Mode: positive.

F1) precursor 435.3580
• 421.198/9
• 274.224/5
• 273.221/24 = C19H29O+
• 265.195/17
• 255.210/9
• 195.117/23 = C15H15+
• 187.112/16 = C13H15O+
• 171.117/8
• 157.101/7
• 147.117/5
• 145.101/5
• 139.112/6 = C9H15O+
• 133.101/7
• 121.101/5
• 109.101/9 = C8H13+
• 107.086/5 = C8H11+
• 95.086/13 = C7H11+
• 93.070/5 = C7H9+
• 81.070/6 = C6H9+
• 74.097/100 = C4H12N+
• 60.045/6 = C2H6NO+
• 57.071/9 = C4H9+
Result: Tentative composition C26H47N2O3+. This ion alone may not settle the call. Confidence 0.77. Retention 6.6 min.

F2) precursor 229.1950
• 229.195/100 = C17H25+ (precursor)
• 218.201/16
• 185.133/18 = C14H17+ (C3H8 lost)
• 173.133/41
• 171.117/22
• 159.117/52
• 147.117/64
• 147.080/14
• 145.101/25
• 143.085/16 = C11H11+ (C6H14 lost)
• 133.101/30
• 131.086/19
• 123.117/17
• 119.086/27 = C9H11+
• 109.101/45 = C8H13+
• 105.070/25 = C8H9+
• 97.102/23 = C7H13+
• 95.086/46 = C7H11+
• 83.086/14 = C6H11+
• 81.070/41 = C6H9+
• 69.071/22 = C5H9+
• 67.055/14 = C5H7+
Result: Tentative composition C17H25+. Confidence 0.74. Retention 6.6 min.

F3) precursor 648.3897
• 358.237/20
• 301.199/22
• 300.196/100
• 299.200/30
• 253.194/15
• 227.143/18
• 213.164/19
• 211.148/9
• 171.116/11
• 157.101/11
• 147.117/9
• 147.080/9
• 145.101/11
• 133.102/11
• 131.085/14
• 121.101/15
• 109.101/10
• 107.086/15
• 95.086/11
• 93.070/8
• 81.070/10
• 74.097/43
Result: By mass alone: 109.101 C8H13+, 107.086 C8H11+, 95.086 C7H11+, 93.070 C7H9+, 81.070 C6H9+, 74.097 C4H12N+. Retention 6.6 min.

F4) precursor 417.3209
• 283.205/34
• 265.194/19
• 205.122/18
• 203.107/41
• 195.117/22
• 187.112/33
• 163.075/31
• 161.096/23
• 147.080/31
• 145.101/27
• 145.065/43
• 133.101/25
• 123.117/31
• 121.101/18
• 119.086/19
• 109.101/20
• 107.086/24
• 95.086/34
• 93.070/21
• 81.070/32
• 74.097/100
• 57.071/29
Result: By mass alone: 119.086 C9H11+, 109.101 C8H13+, 107.086 C8H11+, 95.086 C7H11+, 93.070 C7H9+, 81.070 C6H9+, 74.097 C4H12N+. Retention 6.6 min.

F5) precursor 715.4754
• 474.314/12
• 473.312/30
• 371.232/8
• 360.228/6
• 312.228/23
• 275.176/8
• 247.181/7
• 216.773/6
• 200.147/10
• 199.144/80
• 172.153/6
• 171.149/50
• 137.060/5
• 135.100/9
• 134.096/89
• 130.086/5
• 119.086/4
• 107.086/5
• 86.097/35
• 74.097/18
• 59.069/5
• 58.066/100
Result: By mass alone: 171.149 C9H19N2O+, 134.096 C9H12N+, 130.086 C6H12NO2+, 107.086 C8H11+, 86.097 C5H12N+, 74.097 C4H12N+. Commonly read as 86.097 (leucine or isoleucine immonium), though other structures fit. Retention 6.6 min.

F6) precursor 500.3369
• 253.158/18
• 251.143/28 = C18H19O+
• 237.127/17
• 233.133/20 = C18H17+
• 223.148/27 = C17H19+
• 215.107/24 = C14H15O2+
• 209.133/21 = C16H17+
• 195.117/17 = C15H15+
• 137.133/26 = C10H17+
• 121.101/16
• 109.102/17 = C8H13+
• 107.086/27 = C8H11+
• 97.065/18 = C6H9O+
• 95.086/42 = C7H11+
• 93.070/25 = C7H9+
• 83.086/64 = C6H11+
• 81.070/44 = C6H9+
• 74.097/86 = C4H12N+
• 69.071/100 = C5H9+
• 67.055/15 = C5H7+
• 57.071/39 = C4H9+
• 55.055/24 = C4H7+
Result: Tentative composition C30H46NO5+. Confidence 0.58. Retention 6.5 min.

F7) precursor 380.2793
• 265.195/21 = C20H25+
• 223.148/16
• 209.132/21 = C16H17+
• 195.117/60 = C15H15+
• 183.117/15 = C14H15+
• 181.101/13 = C14H13+
• 171.117/25
• 169.101/14 = C13H13+
• 157.101/30
• 145.101/10
• 143.086/8 = C11H11+
• 133.101/9
• 131.085/8
• 123.117/9
• 119.085/9 = C9H11+
• 109.101/14 = C8H13+
• 107.086/12 = C8H11+
• 95.086/33 = C7H11+
• 93.070/8 = C7H9+
• 81.070/14 = C6H9+
• 74.097/100
• 57.070/14 = C4H9+
Result: Tentative composition C22H38NO4+. Confidence 0.84. Retention 6.7 min.

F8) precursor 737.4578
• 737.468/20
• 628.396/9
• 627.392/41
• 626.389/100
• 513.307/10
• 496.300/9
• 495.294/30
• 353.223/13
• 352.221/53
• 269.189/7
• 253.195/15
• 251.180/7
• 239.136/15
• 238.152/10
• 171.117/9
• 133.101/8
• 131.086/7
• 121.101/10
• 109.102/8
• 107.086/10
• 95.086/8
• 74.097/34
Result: By mass alone: 109.102 C8H13+, 107.086 C8H11+, 95.086 C7H11+. Retention 6.5 min.

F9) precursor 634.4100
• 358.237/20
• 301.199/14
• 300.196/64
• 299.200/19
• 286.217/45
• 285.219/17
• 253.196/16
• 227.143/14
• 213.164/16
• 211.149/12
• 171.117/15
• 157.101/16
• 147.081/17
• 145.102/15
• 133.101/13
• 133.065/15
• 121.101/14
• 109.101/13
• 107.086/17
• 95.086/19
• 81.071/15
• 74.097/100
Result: By mass alone: 109.101 C8H13+, 107.086 C8H11+, 95.086 C7H11+. Retention 6.6 min.

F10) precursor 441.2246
• 441.224/70 = C24H34NaO6+ (precursor)
• 425.219/5
• 424.217/28
• 423.214/100 = C24H32NaO5+ (H2O lost)
• 323.197/4
• 161.132/5 = C12H17+
• 159.117/5
• 147.117/6
• 145.101/5
• 135.117/7
• 133.101/6
• 121.101/7
• 119.086/5 = C9H11+
• 109.102/7 = C8H13+
• 107.086/10 = C8H11+
• 95.086/11 = C7H11+
• 93.070/7 = C7H9+
• 83.086/5 = C6H11+
• 81.070/11 = C6H9+
• 74.097/48
• 67.055/5 = C5H7+
• 57.070/4 = C4H9+
Result: C24H34NaO6+; most likely C24H34O6 as [M+Na]+. No structure assigned. This scan alone may not settle the call. Confidence 0.78. Retention 6.8 min.

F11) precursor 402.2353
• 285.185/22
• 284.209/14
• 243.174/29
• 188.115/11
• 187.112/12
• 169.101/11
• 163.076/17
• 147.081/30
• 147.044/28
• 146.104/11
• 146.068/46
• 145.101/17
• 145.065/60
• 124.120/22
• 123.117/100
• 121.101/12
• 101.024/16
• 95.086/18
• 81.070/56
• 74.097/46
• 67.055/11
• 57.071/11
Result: Ion formula C24H33O5+; adduct and structure open. The selected precursor is its M+1 isotope peak. Confidence 0.95. Retention 6.6 min.

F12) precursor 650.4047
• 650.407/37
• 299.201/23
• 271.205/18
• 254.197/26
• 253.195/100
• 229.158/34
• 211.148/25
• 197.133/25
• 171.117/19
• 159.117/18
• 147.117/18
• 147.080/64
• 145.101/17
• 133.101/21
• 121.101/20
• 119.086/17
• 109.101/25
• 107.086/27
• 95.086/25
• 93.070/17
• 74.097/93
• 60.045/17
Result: By mass alone: 119.086 C9H11+, 109.101 C8H13+, 107.086 C8H11+, 95.086 C7H11+, 93.070 C7H9+, 74.097 C4H12N+. Retention 6.8 min.

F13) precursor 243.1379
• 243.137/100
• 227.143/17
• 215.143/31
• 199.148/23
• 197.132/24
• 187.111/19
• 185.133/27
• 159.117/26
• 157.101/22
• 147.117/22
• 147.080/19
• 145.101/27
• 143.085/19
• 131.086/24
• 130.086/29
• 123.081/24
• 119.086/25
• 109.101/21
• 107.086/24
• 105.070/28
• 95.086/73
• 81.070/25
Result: Precursor loses CO to 215.143, CO2 to 199.148, CH2O2 to 197.132. By mass alone: 143.085 C11H11+, 123.081 C8H11O+, 119.086 C9H11+, 109.101 C8H13+, 107.086 C8H11+, 105.070 C8H9+, 95.086 C7H11+, 81.070 C6H9+. Retention 6.5 min.

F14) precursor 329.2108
• 329.210/14 = C21H29O3+ (precursor)
• 312.203/15
• 311.200/61
• 285.184/11 = C19H25O2+ (C2H4O lost)
• 270.193/24
• 269.190/100 = C19H25O+ (C2H4O2 lost)
• 265.159/8 = C19H21O+ (C2H8O2 lost)
• 252.183/8
• 251.179/31 = C19H23+ (C2H6O3 lost)
• 236.156/8
• 211.148/22 = C16H19+
• 203.106/10 = C13H15O2+
• 195.117/11 = C15H15+
• 189.127/8 = C13H17O+
• 183.117/9 = C14H15+
• 175.112/13 = C12H15O+
• 171.117/8
• 169.101/10 = C13H13+
• 155.085/13 = C12H11+
• 145.101/9
• 95.086/9 = C7H11+
• 59.050/25 = C3H7O+
Result: C21H29O3+; most likely C21H28O3 as [M+H]+. No structure assigned. Confidence 0.75. Retention 6.8 min.

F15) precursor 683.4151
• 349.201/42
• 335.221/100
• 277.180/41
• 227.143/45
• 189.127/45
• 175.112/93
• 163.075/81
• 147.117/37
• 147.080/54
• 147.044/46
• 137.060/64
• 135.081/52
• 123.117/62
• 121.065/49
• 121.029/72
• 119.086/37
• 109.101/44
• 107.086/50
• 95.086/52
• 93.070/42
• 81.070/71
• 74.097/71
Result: By mass alone: 135.081 C9H11O+, 121.065 C8H9O+, 119.086 C9H11+, 109.101 C8H13+, 107.086 C8H11+, 95.086 C7H11+, 93.070 C7H9+, 81.070 C6H9+, 74.097 C4H12N+. Retention 6.7 min.

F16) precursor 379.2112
• 285.186/15 = C19H25O2+ (C2H6O4 lost)
• 270.162/15 = C18H22O2+•
• 263.128/20 = C15H19O4+
• 191.180/16 = C14H23+
• 185.132/15 = C14H17+
• 177.091/22 = C11H13O2+
• 175.112/26 = C12H15O+
• 173.132/17
• 163.075/26 = C10H11O2+
• 159.117/18
• 135.080/14 = C9H11O+
• 133.101/18
• 131.085/14
• 121.101/18
• 119.086/17 = C9H11+
• 109.101/19 = C8H13+
• 107.086/26 = C8H11+
• 105.070/15 = C8H9+
• 95.086/22 = C7H11+
• 93.070/18 = C7H9+
• 81.070/20 = C6H9+
• 74.097/100
Result: C21H31O6+; most likely C21H30O6 as [M+H]+. No structure assigned. Confidence 0.85. Retention 6.7 min.

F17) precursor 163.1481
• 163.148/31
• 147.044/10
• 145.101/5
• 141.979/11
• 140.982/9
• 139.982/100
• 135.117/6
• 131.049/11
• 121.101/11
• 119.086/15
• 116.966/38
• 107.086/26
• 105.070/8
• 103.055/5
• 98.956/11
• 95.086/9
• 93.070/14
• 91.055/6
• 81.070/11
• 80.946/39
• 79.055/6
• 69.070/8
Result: Ion formula C12H19+; adduct and structure open. Much of the strong signal is not assigned to this ion. Retention 6.4 min.

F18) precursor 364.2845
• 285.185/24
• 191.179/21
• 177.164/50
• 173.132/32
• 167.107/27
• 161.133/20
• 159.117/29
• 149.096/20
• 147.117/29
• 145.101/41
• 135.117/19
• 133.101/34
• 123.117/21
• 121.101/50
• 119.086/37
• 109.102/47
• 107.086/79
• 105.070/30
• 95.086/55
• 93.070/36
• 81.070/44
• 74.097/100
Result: By mass alone: 161.133 C12H17+, 119.086 C9H11+, 109.102 C8H13+, 107.086 C8H11+, 105.070 C8H9+, 95.086 C7H11+, 93.070 C7H9+, 81.070 C6H9+. Retention 6.5 min.

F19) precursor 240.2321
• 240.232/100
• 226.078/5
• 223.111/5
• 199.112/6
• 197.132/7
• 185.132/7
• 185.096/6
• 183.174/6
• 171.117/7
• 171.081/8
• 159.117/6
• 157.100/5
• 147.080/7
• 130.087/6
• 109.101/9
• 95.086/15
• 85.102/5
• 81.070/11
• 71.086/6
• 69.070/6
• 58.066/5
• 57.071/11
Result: Tentative composition C15H30NO+. Retention 6.6 min.

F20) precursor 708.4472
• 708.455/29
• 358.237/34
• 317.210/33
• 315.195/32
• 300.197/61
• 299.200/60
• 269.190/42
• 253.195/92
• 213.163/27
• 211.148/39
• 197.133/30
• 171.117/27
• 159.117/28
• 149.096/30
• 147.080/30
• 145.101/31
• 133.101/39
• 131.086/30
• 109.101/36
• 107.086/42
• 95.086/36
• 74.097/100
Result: By mass alone: 109.101 C8H13+, 107.086 C8H11+, 95.086 C7H11+. Retention 6.6 min.

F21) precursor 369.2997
• 351.288/15
• 333.280/17 = C22H37O2+ (2 H2O lost)
• 197.097/16
• 171.117/20
• 157.101/16
• 147.117/20
• 135.117/21
• 133.102/18
• 121.101/35
• 119.086/19 = C9H11+
• 109.102/30 = C8H13+
• 107.086/33 = C8H11+
• 95.086/51 = C7H11+
• 93.070/29 = C7H9+
• 83.086/16 = C6H11+
• 81.070/58 = C6H9+
• 74.097/100
• 71.086/16 = C5H11+
• 69.071/23 = C5H9+
• 67.055/31 = C5H7+
• 57.071/50 = C4H9+
• 55.055/15 = C4H7+
Result: Ion formula C22H41O4+; adduct and structure open. Confidence 0.99. Retention 6.6 min.

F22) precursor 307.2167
• 307.217/100 = C21H27N2+ (precursor)
• 225.139/17 = C15H17N2+ (C6H10 lost)
• 201.164/26 = C15H21+
• 181.101/12 = C14H13+
• 175.112/19
• 161.133/7 = C12H17+
• 159.117/7
• 145.101/13
• 133.101/7
• 131.085/8
• 121.101/7
• 119.086/14 = C9H11+
• 109.101/20 = C8H13+
• 107.086/9 = C8H11+
• 105.070/12 = C8H9+
• 95.086/14 = C7H11+
• 93.070/12 = C7H9+
• 91.055/53 = C7H7+
• 89.060/34
• 81.070/10 = C6H9+
• 71.050/15
• 59.050/21
Result: C21H27N2+; most likely C21H26N2 as [M+H]+. No structure assigned. This scan alone may not settle the call. Confidence 0.92. Retention 6.5 min.

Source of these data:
Source given for the study: environmental samples
Instrument: Q Exactive HF
Preparation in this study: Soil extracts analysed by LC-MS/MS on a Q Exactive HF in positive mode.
Method: positive mode LC-MS/MS, Q Exactive HF
Setting: forest
Material: forest soil
Study: Tuebingen Forest Soil Meta-Metabolome
